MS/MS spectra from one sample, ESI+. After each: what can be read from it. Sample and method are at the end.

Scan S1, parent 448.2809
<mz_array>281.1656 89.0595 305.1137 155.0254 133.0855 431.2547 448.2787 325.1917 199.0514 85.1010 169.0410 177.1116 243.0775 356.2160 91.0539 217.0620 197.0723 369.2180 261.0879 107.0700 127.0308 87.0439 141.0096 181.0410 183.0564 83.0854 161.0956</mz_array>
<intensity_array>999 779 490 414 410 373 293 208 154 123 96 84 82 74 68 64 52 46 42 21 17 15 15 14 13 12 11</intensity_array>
Ion C23H43ClNO5+, likely [M+NH4]+ of C23H39ClO5; structure open. Elutes at 5.9 min.
Fragment ions: 85.1010: C6H13+; 91.0539: C7H7+; 155.0254: C8H8ClO+; 169.0410: C9H10ClO+; 197.0723: C11H14ClO+; 199.0514: C10H12ClO2+; 217.0620: C10H14ClO3+; 243.0775: C12H16ClO3+; 261.0879: C12H18ClO4+; 305.1137: C14H22ClO5+; 369.2180: C21H34ClO3+ (C2H9NO2 lost); 431.2547: C23H40ClO5+ (NH3 lost); 448.2787: C23H43ClNO5+ precursor

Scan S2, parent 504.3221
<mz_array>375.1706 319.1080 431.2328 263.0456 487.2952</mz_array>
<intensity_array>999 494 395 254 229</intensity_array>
[M+NH4]+ of C29H43O4P; best candidate, uncertain: CC(C)(C)c1cc2c(c(C(C)(C)C)c1)OP(=O)(O)Oc1c(cc(C(C)(C)C)cc1C(C)(C)C)C2. Elutes at 5.9 min.
Possible structures for C29H43O4P [M+NH4]+ (probability): CC(C)(C)c1cc2c(c(C(C)(C)C)c1)OP(=O)(O)Oc1c(cc(C(C)(C)C)cc1C(C)(C)C)C2: 0.63; not listed: 0.37
Fragment ions: 263.0456: C13H12O4P+; 319.1080: C17H20O4P+; 375.1706: C21H28O4P+; 431.2328: C25H36O4P+ (C4H11N lost); 487.2952: C29H44O4P+ (NH3 lost)

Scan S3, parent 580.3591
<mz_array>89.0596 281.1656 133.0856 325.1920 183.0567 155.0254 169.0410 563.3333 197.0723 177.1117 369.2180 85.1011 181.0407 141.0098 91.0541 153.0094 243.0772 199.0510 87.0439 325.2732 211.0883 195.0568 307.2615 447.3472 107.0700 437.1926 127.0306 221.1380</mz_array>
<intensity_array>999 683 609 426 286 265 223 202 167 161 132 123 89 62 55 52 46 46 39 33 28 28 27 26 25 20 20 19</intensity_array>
Ion C29H55ClNO8+, likely [M+NH4]+ of C29H51ClO8; structure open. Elutes at 5.9 min.
Possible structures for C29H51ClO8 [M+NH4]+ (probability): CCCCCCCCCc1ccc(OCCOCCOCCOCCOCCOCCOCCO)c(Cl)c1 (in silico): 0.16; not listed: 0.84
Fragment ions: 85.1011: C6H13+; 91.0541: C7H7+; 141.0098: C7H6ClO+; 153.0094: C8H6ClO+; 155.0254: C8H8ClO+; 169.0410: C9H10ClO+; 181.0407: C10H10ClO+; 183.0567: C10H12ClO+; 197.0723: C11H14ClO+; 199.0510: C10H12ClO2+; 243.0772: C12H16ClO3+; 281.1656: C17H26ClO+; 563.3333: C29H52ClO8+ (NH3 lost)

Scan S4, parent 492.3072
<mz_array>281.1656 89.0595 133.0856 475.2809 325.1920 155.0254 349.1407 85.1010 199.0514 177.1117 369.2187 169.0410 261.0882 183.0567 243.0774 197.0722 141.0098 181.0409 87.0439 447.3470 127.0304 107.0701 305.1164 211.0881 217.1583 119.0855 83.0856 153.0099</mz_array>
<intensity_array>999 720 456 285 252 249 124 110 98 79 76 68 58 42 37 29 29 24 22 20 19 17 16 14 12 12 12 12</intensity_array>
Ion C25H47ClNO6+, likely [M+NH4]+ of C25H43ClO6; structure open. A better scan would help confirm this. Elutes at 5.9 min.
Possible structures for C25H43ClO6 [M+NH4]+ (probability): CCCCCCCCCc1ccc(OCCOCCOCCOCCOCCO)c(Cl)c1 (in silico): 0.11; CCCCCCC(C)(C)c1ccc(OCCOCCOCCOCCOCCO)c(Cl)c1 (in silico): 0.04; not listed: 0.85
Fragment ions: 85.1010: C6H13+; 155.0254: C8H8ClO+; 169.0410: C9H10ClO+; 183.0567: C10H12ClO+; 199.0514: C10H12ClO2+; 261.0882: C12H18ClO4+; 349.1407: C16H26ClO6+; 475.2809: C25H44ClO6+ (NH3 lost)

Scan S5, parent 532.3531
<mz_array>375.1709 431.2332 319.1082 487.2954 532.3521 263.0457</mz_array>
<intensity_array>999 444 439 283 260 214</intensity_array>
Precursor loses C2H7N to 487.2954. Ranked ion formulas (unconfirmed): C31H51NO4P+ (score 0.37, explains 100%). Elutes at 5.9 min.

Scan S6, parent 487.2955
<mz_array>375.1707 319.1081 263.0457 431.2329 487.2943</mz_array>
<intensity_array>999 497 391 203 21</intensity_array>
[M+H]+ of C29H43O4P; best candidate, uncertain: CC(C)(C)c1cc2c(c(C(C)(C)C)c1)OP(=O)(O)Oc1c(cc(C(C)(C)C)cc1C(C)(C)C)C2. Likely class: Organic phosphoric acids and derivatives. Elutes at 5.9 min.
Possible structures for C29H43O4P [M+H]+ (probability): CC(C)(C)c1cc2c(c(C(C)(C)C)c1)OP(=O)(O)Oc1c(cc(C(C)(C)C)cc1C(C)(C)C)C2: 0.54; CC(C)(C)c1ccc2c(C(C)(C)C)c1Cc1c(C(C)(C)C)ccc(c1C(C)(C)C)OP(=O)(O)O2: 0.04; COP1(=O)Oc2c(cc(C(C)(C)C)cc2C(C)(C)C)-c2cc(C(C)(C)C)cc(C(C)(C)C)c2O1: 0.04; CC(C)(C)c1cc2c(c(C(C)(C)C)c1)Cc1c(cc(C(C)(C)C)cc1C(C)(C)C)OP(=O)(O)O2: 0.04; not listed: 0.34
Fragment ions: 263.0457: C13H12O4P+; 319.1081: C17H20O4P+; 375.1707: C21H28O4P+; 431.2329: C25H36O4P+ (C4H8 lost); 487.2943: C29H44O4P+ precursor

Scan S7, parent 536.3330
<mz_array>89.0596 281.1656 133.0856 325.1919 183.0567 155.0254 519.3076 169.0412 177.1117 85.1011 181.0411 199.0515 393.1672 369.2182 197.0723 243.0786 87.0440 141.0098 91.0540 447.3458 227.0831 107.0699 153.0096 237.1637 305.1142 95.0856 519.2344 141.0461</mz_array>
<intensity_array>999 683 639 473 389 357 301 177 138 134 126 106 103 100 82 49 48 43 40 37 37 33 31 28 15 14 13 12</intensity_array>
Ion formula probably C26H51NO8P+. Another ion of the same compound would help confirm this. Elutes at 5.9 min.
Fragment ions: 85.1011: C6H13+; 87.0440: C4H7O2+; 89.0596: C4H9O2+; 133.0856: C6H13O3+; 177.1117: C8H17O4+; 199.0515: C9H12O3P+; 393.1672: C17H30O8P+; 519.3076: C26H48O8P+ (NH3 lost)

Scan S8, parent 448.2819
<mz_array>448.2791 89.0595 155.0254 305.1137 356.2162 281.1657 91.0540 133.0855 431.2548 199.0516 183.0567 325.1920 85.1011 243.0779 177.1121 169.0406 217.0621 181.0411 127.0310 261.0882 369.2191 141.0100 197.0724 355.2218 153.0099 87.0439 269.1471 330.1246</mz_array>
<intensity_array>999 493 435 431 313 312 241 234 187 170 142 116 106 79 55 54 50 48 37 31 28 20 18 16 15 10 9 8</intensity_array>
Ion C23H43ClNO5+, likely [M+NH4]+ of C23H39ClO5; structure open. Elutes at 6.0 min.
Fragment ions: 85.1011: C6H13+; 91.0540: C7H7+; 127.0310: C7H8Cl+; 141.0100: C7H6ClO+; 155.0254: C8H8ClO+; 169.0406: C9H10ClO+; 181.0411: C10H10ClO+; 183.0567: C10H12ClO+; 199.0516: C10H12ClO2+; 217.0621: C10H14ClO3+; 243.0779: C12H16ClO3+; 261.0882: C12H18ClO4+; 305.1137: C14H22ClO5+; 369.2191: C21H34ClO3+ (C2H9NO2 lost); 431.2548: C23H40ClO5+ (NH3 lost); 448.2791: C23H43ClNO5+ precursor

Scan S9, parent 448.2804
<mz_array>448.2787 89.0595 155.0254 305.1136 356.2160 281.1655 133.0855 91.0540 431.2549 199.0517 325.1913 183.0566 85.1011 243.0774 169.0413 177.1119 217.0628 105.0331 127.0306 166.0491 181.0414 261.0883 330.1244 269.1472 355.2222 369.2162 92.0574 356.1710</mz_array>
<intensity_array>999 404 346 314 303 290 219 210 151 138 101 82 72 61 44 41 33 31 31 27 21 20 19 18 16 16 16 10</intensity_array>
Ion C23H43ClNO5+, likely [M+NH4]+ of C23H39ClO5; structure open. Elutes at 6.0 min.
Fragment ions: 85.1011: C6H13+; 91.0540: C7H7+; 105.0331: C7H5O+; 127.0306: C7H8Cl+; 155.0254: C8H8ClO+; 166.0491: C8H8NO3+; 169.0413: C9H10ClO+; 181.0414: C10H10ClO+; 183.0566: C10H12ClO+; 199.0517: C10H12ClO2+; 217.0628: C10H14ClO3+; 243.0774: C12H16ClO3+; 261.0883: C12H18ClO4+; 305.1136: C14H22ClO5+; 355.2222: C17H36ClO5+ (C6H7N lost); 431.2549: C23H40ClO5+ (NH3 lost); 448.2787: C23H43ClNO5+ precursor

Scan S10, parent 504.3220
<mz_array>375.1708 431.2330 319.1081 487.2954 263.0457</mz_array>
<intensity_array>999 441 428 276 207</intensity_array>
[M+NH4]+ of C29H43O4P; best candidate, uncertain: CC(C)(C)c1cc2c(c(C(C)(C)C)c1)OP(=O)(O)Oc1c(cc(C(C)(C)C)cc1C(C)(C)C)C2. Elutes at 6.0 min.
Possible structures for C29H43O4P [M+NH4]+ (probability): CC(C)(C)c1cc2c(c(C(C)(C)C)c1)OP(=O)(O)Oc1c(cc(C(C)(C)C)cc1C(C)(C)C)C2: 0.63; not listed: 0.37
Fragment ions: 263.0457: C13H12O4P+; 319.1081: C17H20O4P+; 375.1708: C21H28O4P+; 431.2330: C25H36O4P+ (C4H11N lost); 487.2954: C29H44O4P+ (NH3 lost)

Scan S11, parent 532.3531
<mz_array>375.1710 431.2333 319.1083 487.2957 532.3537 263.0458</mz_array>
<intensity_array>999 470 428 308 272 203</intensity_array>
Precursor loses C2H7N to 487.2957. Ranked ion formulas (unconfirmed): C31H51NO4P+ (score 0.36, explains 100%). Elutes at 6.0 min.

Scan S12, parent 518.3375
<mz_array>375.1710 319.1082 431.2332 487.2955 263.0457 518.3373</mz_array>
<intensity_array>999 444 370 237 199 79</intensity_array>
Precursor loses CH5N to 487.2955. Ranked ion formulas (unconfirmed): C30H49NO4P+ (score 0.37, explains 100%). Elutes at 6.0 min.

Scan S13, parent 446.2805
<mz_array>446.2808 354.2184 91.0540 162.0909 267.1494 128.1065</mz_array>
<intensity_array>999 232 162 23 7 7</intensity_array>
[M]+ of C27H41ClNO2; best candidate, uncertain: Strepthonium A, CC(C)(C)CC(C)(C)c1ccc(OCCOCC[N+](C)(C)Cc2ccccc2)c(Cl)c1. Likely class: Benzene and substituted derivatives. Elutes at 6.0 min.
Possible structures for C27H41ClNO2 [M]+ (probability): Strepthonium A, CC(C)(C)CC(C)(C)c1ccc(OCCOCC[N+](C)(C)Cc2ccccc2)c(Cl)c1: 0.65; not listed: 0.35
Fragment ions: 91.0540: C7H7+; 162.0909: C10H12NO+; 354.2184: C20H33ClNO2+ (C7H8 lost); 446.2808: C27H41ClNO2+ precursor

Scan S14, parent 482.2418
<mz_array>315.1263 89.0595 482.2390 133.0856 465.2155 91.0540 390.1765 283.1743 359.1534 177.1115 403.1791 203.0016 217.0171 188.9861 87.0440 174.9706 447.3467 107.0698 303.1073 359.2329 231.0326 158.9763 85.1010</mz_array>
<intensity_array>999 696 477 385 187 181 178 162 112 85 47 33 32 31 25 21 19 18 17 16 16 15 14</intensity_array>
Ion C23H42Cl2NO5+, likely [M+NH4]+ of C23H38Cl2O5; structure open. Elutes at 6.1 min.

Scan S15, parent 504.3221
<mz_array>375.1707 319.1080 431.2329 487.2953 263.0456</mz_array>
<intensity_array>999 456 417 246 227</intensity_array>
[M+NH4]+ of C29H43O4P; best candidate, uncertain: CC(C)(C)c1cc2c(c(C(C)(C)C)c1)OP(=O)(O)Oc1c(cc(C(C)(C)C)cc1C(C)(C)C)C2. Elutes at 6.1 min.
Possible structures for C29H43O4P [M+NH4]+ (probability): CC(C)(C)c1cc2c(c(C(C)(C)C)c1)OP(=O)(O)Oc1c(cc(C(C)(C)C)cc1C(C)(C)C)C2: 0.63; not listed: 0.37
Fragment ions: 263.0456: C13H12O4P+; 319.1080: C17H20O4P+; 375.1707: C21H28O4P+; 431.2329: C25H36O4P+ (C4H11N lost); 487.2953: C29H44O4P+ (NH3 lost)

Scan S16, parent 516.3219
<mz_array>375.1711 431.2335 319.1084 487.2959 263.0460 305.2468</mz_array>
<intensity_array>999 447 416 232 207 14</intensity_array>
Ion formula probably C32H42N3O3+. A better scan would help confirm this. Elutes at 6.1 min.
Fragment ions: 319.1084: C19H15N2O3+; 375.1711: C23H23N2O3+; 431.2335: C27H31N2O3+ (C5H11N lost); 487.2959: C31H39N2O3+ (CH3N lost)

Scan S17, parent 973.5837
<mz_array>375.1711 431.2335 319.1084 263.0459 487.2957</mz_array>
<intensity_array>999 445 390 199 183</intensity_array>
Ion formula probably C58H87O8P2+. Elutes at 6.1 min.
Possible structures for C29H43O4P [2M+H]+ (probability): CC(C)(C)c1cc2c(c(C(C)(C)C)c1)OP(=O)(O)Oc1c(cc(C(C)(C)C)cc1C(C)(C)C)C2: 0.30; not listed: 0.70
Fragment ions: 263.0459: C13H12O4P+; 319.1084: C17H20O4P+; 375.1711: C21H28O4P+; 431.2335: C25H36O4P+

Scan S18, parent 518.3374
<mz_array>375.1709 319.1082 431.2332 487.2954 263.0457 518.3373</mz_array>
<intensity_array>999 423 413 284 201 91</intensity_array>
Precursor loses CH5N to 487.2954. Ranked ion formulas (unconfirmed): C30H49NO4P+ (score 0.37, explains 100%). Elutes at 6.1 min.

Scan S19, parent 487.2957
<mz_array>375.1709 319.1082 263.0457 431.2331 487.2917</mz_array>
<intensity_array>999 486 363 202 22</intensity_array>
[M+H]+ of C29H43O4P; best candidate, uncertain: CC(C)(C)c1cc2c(c(C(C)(C)C)c1)OP(=O)(O)Oc1c(cc(C(C)(C)C)cc1C(C)(C)C)C2. Likely class: Organic phosphoric acids and derivatives. Elutes at 6.1 min.
Possible structures for C29H43O4P [M+H]+ (probability): CC(C)(C)c1cc2c(c(C(C)(C)C)c1)OP(=O)(O)Oc1c(cc(C(C)(C)C)cc1C(C)(C)C)C2: 0.54; CC(C)(C)c1ccc2c(C(C)(C)C)c1Cc1c(C(C)(C)C)ccc(c1C(C)(C)C)OP(=O)(O)O2: 0.04; COP1(=O)Oc2c(cc(C(C)(C)C)cc2C(C)(C)C)-c2cc(C(C)(C)C)cc(C(C)(C)C)c2O1: 0.04; CC(C)(C)c1cc2c(c(C(C)(C)C)c1)Cc1c(cc(C(C)(C)C)cc1C(C)(C)C)OP(=O)(O)O2: 0.04; not listed: 0.34
Fragment ions: 263.0457: C13H12O4P+; 319.1082: C17H20O4P+; 375.1709: C21H28O4P+; 431.2331: C25H36O4P+ (C4H8 lost); 487.2917: C29H44O4P+ precursor

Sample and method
Source: Homo sapiens
Instrument: Q Exactive
Extract: methanol-water (1:1)
Material: tooth powder
Clinical group: no disease reported
Method: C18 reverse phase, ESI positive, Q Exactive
Title: phase2 1000 teeth
Repository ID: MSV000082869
